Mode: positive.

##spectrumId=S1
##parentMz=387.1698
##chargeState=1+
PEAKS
55.0549   4.4 = C4H7+ / 67.0548   3.5 = C5H7+ / 70.0656   4.8 = C4H8N+ / 72.0813   14.4 = C4H10N+ / 79.0546   3.9 = C6H7+ /
81.0702   3.2 = C6H9+ / 84.0813   6.9 = C5H10N+ / 86.0970   10.1 = C5H12N+ / 91.0547   2.9 = C7H7+ / 93.0703   3.6 = C7H9+ /
107.0859   5.2 = C8H11+ / 110.0713   3.7 / 111.0805   7.3 = C7H11O+ / 120.0657   3.6 = C4H10NO3+ / 125.0964   2.3 = C8H13O+ /
129.1023   4.2 = C6H13N2O+ / 137.0458   3.6 / 284.2572   3.2 / 343.1071   23.9 = C21H15N2O3+ loss of C3H8 / 357.1248   2.5 = C22H17N2O3+ loss of C2H6 /
358.1296   3.0 / 387.1697   100.0 = precursor
$$$$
Ion formula probably C24H23N2O3+. (p = 0.57). Eluted at 154 s.
Candidates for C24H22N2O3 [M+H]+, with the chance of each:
- 0.40 CCN(CC)c1ccc2c(c1)Oc1ccc(N)cc1C21OC(=O)c2ccccc21
- 0.60 other

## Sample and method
Source: Golden Syrian hamster
Instrument: Q Exactive Plus
Treatment: antibiotics
Health: uninfected
Method: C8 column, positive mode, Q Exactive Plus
Material: spleen
Data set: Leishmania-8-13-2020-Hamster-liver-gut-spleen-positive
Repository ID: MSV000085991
